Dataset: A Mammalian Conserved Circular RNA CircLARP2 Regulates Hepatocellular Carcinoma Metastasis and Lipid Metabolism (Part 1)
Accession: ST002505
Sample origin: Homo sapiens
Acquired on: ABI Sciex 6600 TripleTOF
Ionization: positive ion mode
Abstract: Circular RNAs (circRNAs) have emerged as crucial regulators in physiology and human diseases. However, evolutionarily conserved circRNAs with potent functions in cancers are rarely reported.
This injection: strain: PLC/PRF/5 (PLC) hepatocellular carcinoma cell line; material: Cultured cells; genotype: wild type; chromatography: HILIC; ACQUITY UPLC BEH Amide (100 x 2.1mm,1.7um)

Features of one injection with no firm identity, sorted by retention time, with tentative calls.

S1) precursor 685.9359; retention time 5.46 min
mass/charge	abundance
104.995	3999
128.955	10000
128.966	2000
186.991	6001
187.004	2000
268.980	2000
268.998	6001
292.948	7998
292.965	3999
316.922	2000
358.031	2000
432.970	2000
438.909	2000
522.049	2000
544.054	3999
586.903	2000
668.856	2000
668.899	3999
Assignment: Likely inorganic or metal-containing ion.

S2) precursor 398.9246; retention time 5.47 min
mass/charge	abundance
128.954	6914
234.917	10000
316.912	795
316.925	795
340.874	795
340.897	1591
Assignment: Likely inorganic or metal-containing ion.

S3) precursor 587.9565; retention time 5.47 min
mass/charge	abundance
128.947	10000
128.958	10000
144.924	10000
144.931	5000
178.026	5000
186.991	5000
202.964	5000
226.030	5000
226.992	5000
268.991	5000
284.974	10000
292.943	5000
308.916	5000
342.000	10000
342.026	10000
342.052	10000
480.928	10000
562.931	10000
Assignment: Likely inorganic or metal-containing ion.

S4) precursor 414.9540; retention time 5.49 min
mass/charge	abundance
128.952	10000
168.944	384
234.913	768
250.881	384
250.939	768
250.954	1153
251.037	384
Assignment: Likely inorganic or metal-containing ion.

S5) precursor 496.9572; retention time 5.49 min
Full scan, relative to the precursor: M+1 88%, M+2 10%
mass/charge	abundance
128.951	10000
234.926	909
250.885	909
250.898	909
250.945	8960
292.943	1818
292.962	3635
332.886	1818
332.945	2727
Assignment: Likely inorganic or metal-containing ion.

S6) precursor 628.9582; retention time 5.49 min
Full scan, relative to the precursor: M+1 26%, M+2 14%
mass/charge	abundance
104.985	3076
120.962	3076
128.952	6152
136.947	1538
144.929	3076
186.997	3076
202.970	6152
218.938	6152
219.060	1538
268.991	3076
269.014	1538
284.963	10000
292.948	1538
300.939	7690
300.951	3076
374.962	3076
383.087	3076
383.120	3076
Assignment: Likely inorganic or metal-containing ion.

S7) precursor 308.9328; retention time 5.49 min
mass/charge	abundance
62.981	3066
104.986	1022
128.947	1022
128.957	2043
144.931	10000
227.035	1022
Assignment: Likely inorganic or metal-containing ion.

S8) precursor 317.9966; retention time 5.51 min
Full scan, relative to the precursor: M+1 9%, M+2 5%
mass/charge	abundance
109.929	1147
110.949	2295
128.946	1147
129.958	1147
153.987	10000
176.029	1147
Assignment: Likely inorganic or metal-containing ion.

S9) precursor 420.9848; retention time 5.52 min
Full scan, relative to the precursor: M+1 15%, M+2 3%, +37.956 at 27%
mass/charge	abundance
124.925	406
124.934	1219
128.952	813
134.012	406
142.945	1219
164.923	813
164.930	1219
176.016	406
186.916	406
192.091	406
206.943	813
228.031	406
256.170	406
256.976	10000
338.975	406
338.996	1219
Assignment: Likely inorganic or metal-containing ion.

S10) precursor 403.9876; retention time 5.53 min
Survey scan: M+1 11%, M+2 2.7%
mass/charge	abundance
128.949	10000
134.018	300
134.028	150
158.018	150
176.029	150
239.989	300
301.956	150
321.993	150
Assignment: Likely inorganic or metal-containing ion.

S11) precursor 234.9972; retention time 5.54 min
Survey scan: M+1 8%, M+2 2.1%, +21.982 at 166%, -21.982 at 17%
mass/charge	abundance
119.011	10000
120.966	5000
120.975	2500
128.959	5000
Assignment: Likely inorganic or metal-containing ion.

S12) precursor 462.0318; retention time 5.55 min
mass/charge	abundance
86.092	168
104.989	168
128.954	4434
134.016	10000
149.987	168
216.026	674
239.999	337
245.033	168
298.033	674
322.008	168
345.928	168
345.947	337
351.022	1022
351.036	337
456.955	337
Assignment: Tentative formulas, best first: C14H19NNaO11P2+ 0.35.

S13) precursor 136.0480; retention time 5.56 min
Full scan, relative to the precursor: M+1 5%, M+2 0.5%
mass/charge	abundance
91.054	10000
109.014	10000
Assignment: The ion is C4H7N3NaO+. Another ion of the same compound would help confirm this. Much of the strong signal is not assigned to this ion.

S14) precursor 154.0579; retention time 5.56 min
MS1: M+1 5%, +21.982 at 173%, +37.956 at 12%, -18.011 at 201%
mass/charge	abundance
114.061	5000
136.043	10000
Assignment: The ion is C4H9N3NaO2+. Another ion of the same compound would help confirm this. Much of the strong signal is not assigned to this ion.

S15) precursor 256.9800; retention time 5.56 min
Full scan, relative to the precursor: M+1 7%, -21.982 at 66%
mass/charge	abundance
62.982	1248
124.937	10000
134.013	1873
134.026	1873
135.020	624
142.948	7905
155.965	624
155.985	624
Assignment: Likely inorganic or metal-containing ion.
